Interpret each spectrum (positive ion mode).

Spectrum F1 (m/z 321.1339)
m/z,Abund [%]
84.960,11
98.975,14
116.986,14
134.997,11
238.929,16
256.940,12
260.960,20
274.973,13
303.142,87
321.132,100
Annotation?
Best ion formula, uncertain: C17H21O6+. This scan alone may not settle the call. Much of the strong signal is not assigned to this ion. Elutes at 0.5 min.

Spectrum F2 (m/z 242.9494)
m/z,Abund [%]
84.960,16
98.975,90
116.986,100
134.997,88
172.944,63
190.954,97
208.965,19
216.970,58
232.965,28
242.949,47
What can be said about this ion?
Likely inorganic or metal-containing ion. Elutes at 0.5 min.

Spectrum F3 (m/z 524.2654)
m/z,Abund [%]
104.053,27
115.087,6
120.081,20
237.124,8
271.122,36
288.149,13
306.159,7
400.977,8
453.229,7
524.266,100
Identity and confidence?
Tentatively Met-Arg-Phe-Ala acetate salt, CSCCC(N)C(=O)NC(CCCN=C(N)N)C(=O)NC(Cc1ccccc1)C(=O)NC(C)C(=O)O or a related isomer (C23H37N7O5S, [M+H]+). Class: Polypeptides. Elutes at 0.6 min.
Structure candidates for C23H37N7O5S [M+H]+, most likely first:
  Met-Arg-Phe-Ala acetate salt, CSCCC(N)C(=O)NC(CCCN=C(N)N)C(=O)NC(Cc1ccccc1)C(=O)NC(C)C(=O)O, p=0.24
  other, p=0.76
Annotated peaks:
  m/z 524.266 precursor
  m/z 453.229 C20H33N6O4S+ loss of C3H5NO
  m/z 306.159 C11H24N5O3S+
  m/z 237.124 C12H17N2O3+
  m/z 120.081 C8H10N+
  m/z 115.087 C5H11N2O+
  m/z 104.053 C4H10NS+

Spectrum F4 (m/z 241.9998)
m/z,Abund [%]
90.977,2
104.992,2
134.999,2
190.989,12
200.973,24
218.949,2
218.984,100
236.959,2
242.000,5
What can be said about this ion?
Likely inorganic or metal-containing ion. Elutes at 0.6 min.

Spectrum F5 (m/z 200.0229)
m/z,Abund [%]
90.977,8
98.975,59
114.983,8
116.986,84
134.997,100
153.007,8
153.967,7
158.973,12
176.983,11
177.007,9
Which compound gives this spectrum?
Likely inorganic or metal-containing ion. Elutes at 0.6 min.

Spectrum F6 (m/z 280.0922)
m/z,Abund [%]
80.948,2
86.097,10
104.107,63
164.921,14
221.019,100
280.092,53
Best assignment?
Likely Glycero-3-phosphocholine, C[N+](C)(C)CCOP(=O)([O-])OCC(O)CO (C8H20NO6P, [M+Na]+). Elutes at 0.6 min.
Structure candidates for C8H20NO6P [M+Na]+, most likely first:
  Glycero-3-phosphocholine, C[N+](C)(C)CCOP(=O)([O-])OCC(O)CO, p=0.85
  beta-glycerylphosphocholine, C[N+](C)(C)CCOP(=O)([O-])OC(CO)CO, p=0.03
  other, p=0.12
Annotated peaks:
  m/z 280.092 precursor
  m/z 221.019 C5H11NaO6P+ loss of C3H9N
  m/z 104.107 C5H14NO+ choline
  m/z 86.097 C5H12N+

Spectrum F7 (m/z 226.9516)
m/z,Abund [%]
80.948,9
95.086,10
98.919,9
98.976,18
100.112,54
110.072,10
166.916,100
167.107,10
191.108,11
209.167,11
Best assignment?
Reads as salt cluster ion (C3H3O6Na4+). This scan alone may not settle the call. Elutes at 0.6 min.

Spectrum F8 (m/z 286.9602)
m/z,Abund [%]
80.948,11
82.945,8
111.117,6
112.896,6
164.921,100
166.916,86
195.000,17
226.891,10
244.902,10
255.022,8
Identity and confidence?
Likely inorganic or metal-containing ion. Elutes at 0.6 min.

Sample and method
Mass spectrometer: Q Exactive
Study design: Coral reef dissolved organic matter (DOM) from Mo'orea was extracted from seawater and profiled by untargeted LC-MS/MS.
Run details: method: Q Exactive LC-MS/MS, PPL extract; run type: standard
Study: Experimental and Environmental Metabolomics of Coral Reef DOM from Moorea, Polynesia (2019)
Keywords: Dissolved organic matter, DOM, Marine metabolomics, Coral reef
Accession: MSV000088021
